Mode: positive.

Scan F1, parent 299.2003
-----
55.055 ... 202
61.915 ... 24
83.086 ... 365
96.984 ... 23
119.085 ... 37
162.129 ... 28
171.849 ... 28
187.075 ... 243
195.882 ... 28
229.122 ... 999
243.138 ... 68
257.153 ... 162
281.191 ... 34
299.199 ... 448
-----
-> Mass differences fit C3H6 to 257.153. Peaks explained: 257.153 C17H21O2+, 243.138 C16H19O2+, 229.122 C15H17O2+, 187.075 C12H11O2+, 83.086 C6H11+, 55.055 C4H7+. Likely formula C20H26O2 ([M+H]+, ion C20H27O2+). RT 6.0 min.
Chance of each structure for C20H26O2 [M+H]+: CC(C)=CCCc1c(C)ccc2cc(C(C)C)c(O)c(O)c12 (0.21) | Cc1ccc2cc(C(C)C)c(O)c3c2c1CCCC(C)(C)O3 (0.18) | Cc1c2c(cc3cc(C(C)C)c(O)c(O)c13)C(C)(C)CCC2 (0.07) | CC(C)c1cc2c(c3c1OCO3)C1(C)CCCC(C)(C)C1=C2 (0.05) | CC(C)c1c(O)ccc2c1C(=O)C=C1C(C)(C)CCCC12C (0.04) | none of these (0.45)

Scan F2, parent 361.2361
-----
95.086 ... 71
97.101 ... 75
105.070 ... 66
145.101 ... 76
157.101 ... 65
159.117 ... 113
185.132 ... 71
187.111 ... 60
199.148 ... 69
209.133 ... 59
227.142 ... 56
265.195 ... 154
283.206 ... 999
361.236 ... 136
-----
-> Assigned ions: 283.206 C20H27O+, 265.195 C20H25+. Best ion formula, uncertain: C22H33O4+. RT 5.7 min.

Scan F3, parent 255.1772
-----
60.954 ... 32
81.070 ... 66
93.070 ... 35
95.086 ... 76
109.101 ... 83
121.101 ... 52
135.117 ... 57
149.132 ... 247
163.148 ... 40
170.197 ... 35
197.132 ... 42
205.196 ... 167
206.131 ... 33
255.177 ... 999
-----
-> Main product ions: 205.196 C15H25+, 149.132 C11H17+, 109.101 C8H13+. Best ion formula, uncertain: C15H27OS+. RT 5.4 min.

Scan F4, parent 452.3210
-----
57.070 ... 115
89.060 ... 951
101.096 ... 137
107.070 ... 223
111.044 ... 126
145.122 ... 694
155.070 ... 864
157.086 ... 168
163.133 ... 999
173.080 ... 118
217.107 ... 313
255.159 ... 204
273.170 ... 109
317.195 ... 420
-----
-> Assigned ions: 163.133 C8H19O3+, 89.060 C4H9O2+. [M+NH4]+ of C22H42O8, probably Bis[2-(2-butoxyethoxy)ethyl] hexandioate, CCCCOCCOCCOC(=O)CCCCC(=O)OCCOCCOCCCC. RT 6.4 min.
Chance of each structure for C22H42O8 [M+NH4]+: Bis[2-(2-butoxyethoxy)ethyl] hexandioate, CCCCOCCOCCOC(=O)CCCCC(=O)OCCOCCOCCCC (0.71) | bis[2-(2-butoxyethoxy)ethyl] 2-propylpropanedioate, CCCCOCCOCCOC(=O)C(CCC)C(=O)OCCOCCOCCCC (0.03) | none of these (0.26)

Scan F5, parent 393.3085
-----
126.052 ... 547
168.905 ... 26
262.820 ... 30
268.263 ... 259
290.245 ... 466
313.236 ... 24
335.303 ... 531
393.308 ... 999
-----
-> Assigned ions: 335.303 C19H40N2NaO+, 290.245 C17H33NNaO+, 268.263 C17H34NO+, 126.052 C4H9NNaO2+. Likely Myristamidopropyl betaine, CCCCCCCCCCCCCC(=O)NCCC[N+](C)(C)CC(=O)[O-] or a close isomer (C21H42N2O3, [M+Na]+). Likely class: Carboxylic acids and derivatives. RT 5.6 min.
Chance of each structure for C21H42N2O3 [M+Na]+: Myristamidopropyl betaine, CCCCCCCCCCCCCC(=O)NCCC[N+](C)(C)CC(=O)[O-] (0.74) | none of these (0.26)

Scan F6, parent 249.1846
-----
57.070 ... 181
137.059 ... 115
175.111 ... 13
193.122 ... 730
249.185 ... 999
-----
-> Mass differences fit C4H8 to 193.122. Assigned ions: 193.122 C12H17O2+, 137.059 C8H9O2+, 57.070 C4H9+. [M+H]+ of C16H24O2, probably 3',5'-Bis(tert-butyl)-4'-hydroxyacetophenone, CC(=O)c1cc(C(C)(C)C)c(O)c(C(C)(C)C)c1. RT 6.3 min.
Chance of each structure for C16H24O2 [M+H]+: 3',5'-Bis(tert-butyl)-4'-hydroxyacetophenone, CC(=O)c1cc(C(C)(C)C)c(O)c(C(C)(C)C)c1 (0.76) | 1-(3,5-ditert-butyl-2-hydroxyphenyl)ethanone, CC(=O)c1cc(C(C)(C)C)cc(C(C)(C)C)c1O (0.03) | 7-tert-butyl-2,2,8-trimethyl-3,4-dihydrochromen-6-ol, Cc1c2c(cc(O)c1C(C)(C)C)CCC(C)(C)O2 (0.03) | none of these (0.18)

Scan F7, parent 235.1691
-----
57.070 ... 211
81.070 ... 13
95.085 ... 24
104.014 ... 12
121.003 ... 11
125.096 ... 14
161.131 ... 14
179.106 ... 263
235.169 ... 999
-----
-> Mass differences fit C4H8 to 179.106. Fragment formulas: 179.106 C11H15O2+, 161.131 C12H17+, 95.085 C7H11+, 57.070 C4H9+. [M+H]+ of C15H22O2, probably 3,5-Ditert-butyl-4-hydroxybenzaldehyde, CC(C)(C)c1cc(C=O)cc(C(C)(C)C)c1O. RT 6.3 min.
Chance of each structure for C15H22O2 [M+H]+: 3,5-Ditert-butyl-4-hydroxybenzaldehyde, CC(C)(C)c1cc(C=O)cc(C(C)(C)C)c1O (0.87) | 3,5-Di-tert-butylsalicylaldehyde, CC(C)(C)c1cc(C=O)c(O)c(C(C)(C)C)c1 (0.06) | none of these (0.07)

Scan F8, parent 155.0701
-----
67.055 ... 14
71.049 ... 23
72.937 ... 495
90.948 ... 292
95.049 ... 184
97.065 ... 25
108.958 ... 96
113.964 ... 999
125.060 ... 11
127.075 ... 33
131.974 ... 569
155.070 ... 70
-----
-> Mass differences fit C2H4O2 to 95.049. Composition C8H11O3+; not identified further. Much of the strong signal is not assigned to this ion. RT 5.4 min.

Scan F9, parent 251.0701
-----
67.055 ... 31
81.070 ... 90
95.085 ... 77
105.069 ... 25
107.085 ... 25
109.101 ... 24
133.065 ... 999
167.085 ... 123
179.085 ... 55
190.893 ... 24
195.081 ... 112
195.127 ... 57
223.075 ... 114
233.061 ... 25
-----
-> Mass differences fit CO to 223.075. Fragment formulas: 223.075 C15H11O2+, 167.085 C13H11+. Composition C16H11O3+; not identified further. RT 6.3 min.

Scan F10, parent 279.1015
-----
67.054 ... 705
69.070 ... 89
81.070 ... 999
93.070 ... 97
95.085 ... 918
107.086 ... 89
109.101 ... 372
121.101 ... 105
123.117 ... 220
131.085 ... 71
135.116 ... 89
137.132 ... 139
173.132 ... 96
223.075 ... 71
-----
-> Fragments: 223.075 C15H11O2+, 93.070 C7H9+, 81.070 C6H9+, 67.054 C5H7+. Best ion formula, uncertain: C18H15O3+. RT 6.3 min.

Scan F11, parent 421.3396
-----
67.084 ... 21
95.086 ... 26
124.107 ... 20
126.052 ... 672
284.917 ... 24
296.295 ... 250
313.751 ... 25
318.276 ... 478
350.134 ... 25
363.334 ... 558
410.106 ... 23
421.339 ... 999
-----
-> Main product ions: 363.334 C21H44N2NaO+, 318.276 C19H37NNaO+, 296.295 C19H38NO+, 126.052 C4H9NNaO2+. Likely pendecamaine, CCCCCCCCCCCCCCCC(=O)NCCC[N+](C)(C)CC(=O)[O-] or a close isomer (C23H46N2O3, [M+Na]+). RT 6.3 min.
Chance of each structure for C23H46N2O3 [M+Na]+: pendecamaine, CCCCCCCCCCCCCCCC(=O)NCCC[N+](C)(C)CC(=O)[O-] (0.78) | none of these (0.22)

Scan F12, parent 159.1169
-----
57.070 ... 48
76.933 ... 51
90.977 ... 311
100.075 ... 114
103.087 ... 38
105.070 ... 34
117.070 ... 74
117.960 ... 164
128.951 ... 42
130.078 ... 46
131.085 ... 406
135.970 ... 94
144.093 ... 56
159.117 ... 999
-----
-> Mass differences fit C2H4 to 131.085, C3H6 to 117.070. Composition C12H15+; not identified further. This scan alone may not settle the call. RT 5.3 min.

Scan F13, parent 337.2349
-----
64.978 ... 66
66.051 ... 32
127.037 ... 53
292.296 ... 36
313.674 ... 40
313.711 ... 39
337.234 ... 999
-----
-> Best ion formula, uncertain: C18H34NaO4+. This scan alone may not settle the call. RT 5.5 min.

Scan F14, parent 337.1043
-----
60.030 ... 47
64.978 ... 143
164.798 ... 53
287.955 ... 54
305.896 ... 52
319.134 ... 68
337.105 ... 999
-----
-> Best ion formula, uncertain: C18H18NaO5+. This scan alone may not settle the call. RT 6.2 min.

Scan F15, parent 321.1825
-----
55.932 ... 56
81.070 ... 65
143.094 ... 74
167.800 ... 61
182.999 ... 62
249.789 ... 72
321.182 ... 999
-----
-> Composition C20H26NaO2+; not identified further. Another ion of the same compound would help confirm this. RT 6.0 min.

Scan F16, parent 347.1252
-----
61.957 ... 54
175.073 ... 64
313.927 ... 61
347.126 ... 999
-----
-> Best ion formula, uncertain: C20H20NaO4+. RT 6.3 min.

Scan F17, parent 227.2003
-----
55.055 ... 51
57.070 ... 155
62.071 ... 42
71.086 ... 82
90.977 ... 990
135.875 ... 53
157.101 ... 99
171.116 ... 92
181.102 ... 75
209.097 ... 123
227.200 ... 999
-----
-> Composition C14H27O2+; not identified further. This scan alone may not settle the call. RT 5.7 min.

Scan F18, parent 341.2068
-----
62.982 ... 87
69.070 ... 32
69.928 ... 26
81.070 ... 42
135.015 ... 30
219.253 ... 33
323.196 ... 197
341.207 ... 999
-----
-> Mass differences fit H2O to 323.196. Fragments with one fitting formula: 81.070 C6H9+, 69.070 C5H9+. RT 6.4 min.

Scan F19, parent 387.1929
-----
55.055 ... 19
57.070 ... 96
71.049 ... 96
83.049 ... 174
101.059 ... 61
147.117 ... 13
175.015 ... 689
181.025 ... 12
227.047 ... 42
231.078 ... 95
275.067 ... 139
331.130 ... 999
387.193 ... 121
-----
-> Mass differences fit C4H8 to 331.130. Best ion formula, uncertain: C21H27N2O5+. RT 5.5 min.

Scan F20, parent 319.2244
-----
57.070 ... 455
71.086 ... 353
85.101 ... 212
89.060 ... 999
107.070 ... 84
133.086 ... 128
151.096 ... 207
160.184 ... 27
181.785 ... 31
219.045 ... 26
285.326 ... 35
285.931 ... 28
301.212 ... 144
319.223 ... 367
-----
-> A weak lead: FA 18:2;O, C18H32O3, [M+Na]+. This scan alone may not settle the call. RT 6.4 min.

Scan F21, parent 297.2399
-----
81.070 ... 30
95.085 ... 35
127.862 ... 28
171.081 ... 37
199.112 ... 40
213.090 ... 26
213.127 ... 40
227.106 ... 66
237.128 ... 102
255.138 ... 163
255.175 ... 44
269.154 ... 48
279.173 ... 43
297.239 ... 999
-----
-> Fragments with one fitting formula: 95.085 C7H11+, 81.070 C6H9+. RT 6.3 min.

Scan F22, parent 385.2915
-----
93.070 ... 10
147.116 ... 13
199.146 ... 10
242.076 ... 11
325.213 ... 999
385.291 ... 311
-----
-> Composition C20H42NaO5+; not identified further. Another ion of the same compound would help confirm this. Much of the strong signal is not assigned to this ion. RT 6.5 min.

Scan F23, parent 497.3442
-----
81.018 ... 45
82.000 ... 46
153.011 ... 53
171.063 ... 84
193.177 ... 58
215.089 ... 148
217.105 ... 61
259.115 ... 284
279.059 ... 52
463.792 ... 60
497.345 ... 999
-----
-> Fragment formulas: 259.115 C10H20NaO6+, 215.089 C8H16NaO5+, 171.063 C6H12NaO4+. Best ion formula, uncertain: C26H50NaO7+. RT 6.2 min.

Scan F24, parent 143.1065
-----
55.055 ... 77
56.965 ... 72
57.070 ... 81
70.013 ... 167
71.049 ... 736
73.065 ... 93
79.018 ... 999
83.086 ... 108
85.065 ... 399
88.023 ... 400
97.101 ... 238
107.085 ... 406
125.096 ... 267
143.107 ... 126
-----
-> Mass differences fit H2O to 125.096, 2 H2O to 107.085, CH2O2 to 97.101, C2H4O2 to 83.086. Peaks explained: 107.085 C8H11+, 71.049 C4H7O+. Likely formula C8H14O2 ([M+H]+, ion C8H15O2+). RT 6.1 min.

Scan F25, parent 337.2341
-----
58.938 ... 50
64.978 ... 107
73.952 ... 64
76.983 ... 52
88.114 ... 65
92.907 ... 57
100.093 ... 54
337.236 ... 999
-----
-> Composition C18H34NaO4+; not identified further. This scan alone may not settle the call. RT 5.9 min.

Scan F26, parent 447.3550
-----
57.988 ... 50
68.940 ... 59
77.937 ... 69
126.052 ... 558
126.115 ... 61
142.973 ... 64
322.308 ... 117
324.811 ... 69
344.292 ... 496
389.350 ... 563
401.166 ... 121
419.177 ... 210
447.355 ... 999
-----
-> Fragments: 389.350 C23H46N2NaO+, 126.052 C4H9NNaO2+. Tentatively CCCCCCCCC=CCCCCCCCC(=O)NCCC[N+](C)(C)CC(=O)[O-] or a related isomer (C25H48N2O3, [M+Na]+). RT 6.5 min.
Chance of each structure for C25H48N2O3 [M+Na]+: CCCCCCCCC=CCCCCCCCC(=O)NCCC[N+](C)(C)CC(=O)[O-] (0.50) | none of these (0.50)

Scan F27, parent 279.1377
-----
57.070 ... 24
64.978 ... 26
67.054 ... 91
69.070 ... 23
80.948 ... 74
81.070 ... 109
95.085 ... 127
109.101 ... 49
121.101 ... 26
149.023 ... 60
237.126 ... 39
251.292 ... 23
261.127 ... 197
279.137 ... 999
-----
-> Mass differences fit H2O to 261.127, C2H2O to 237.126. Assigned ions: 261.127 C19H17O+, 237.126 C17H17O+, 109.101 C8H13+, 95.085 C7H11+, 81.070 C6H9+, 67.054 C5H7+. Best ion formula, uncertain: C19H19O2+. RT 6.2 min.

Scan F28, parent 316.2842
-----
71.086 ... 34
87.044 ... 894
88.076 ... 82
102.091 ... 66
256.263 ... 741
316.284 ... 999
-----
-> Mass differences fit C2H4O2 to 256.263. Main product ions: 256.263 C16H34NO+, 102.091 C5H12NO+, 88.076 C4H10NO+, 87.044 C4H7O2+. Tentatively 2-[dodecyl(2-hydroxyethyl)amino]ethyl acetate, CCCCCCCCCCCCN(CCO)CCOC(C)=O or a related isomer (C18H37NO3, [M+H]+). RT 5.4 min.
Chance of each structure for C18H37NO3 [M+H]+: 2-[dodecyl(2-hydroxyethyl)amino]ethyl acetate, CCCCCCCCCCCCN(CCO)CCOC(C)=O (0.35) | none of these (0.65)

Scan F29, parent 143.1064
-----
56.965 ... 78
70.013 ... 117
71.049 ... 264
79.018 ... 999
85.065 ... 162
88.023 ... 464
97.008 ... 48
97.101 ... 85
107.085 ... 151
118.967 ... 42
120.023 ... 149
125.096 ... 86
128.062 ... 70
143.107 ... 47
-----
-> Mass differences fit 2 H2O to 107.085. Assigned ions: 85.065 C5H9O+, 71.049 C4H7O+. Likely formula C8H14O2 ([M+H]+, ion C8H15O2+). Much of the strong signal is not assigned to this ion. RT 5.7 min.

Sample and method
Source given for the study: environmental samples
Acquired on: Q Exactive
Study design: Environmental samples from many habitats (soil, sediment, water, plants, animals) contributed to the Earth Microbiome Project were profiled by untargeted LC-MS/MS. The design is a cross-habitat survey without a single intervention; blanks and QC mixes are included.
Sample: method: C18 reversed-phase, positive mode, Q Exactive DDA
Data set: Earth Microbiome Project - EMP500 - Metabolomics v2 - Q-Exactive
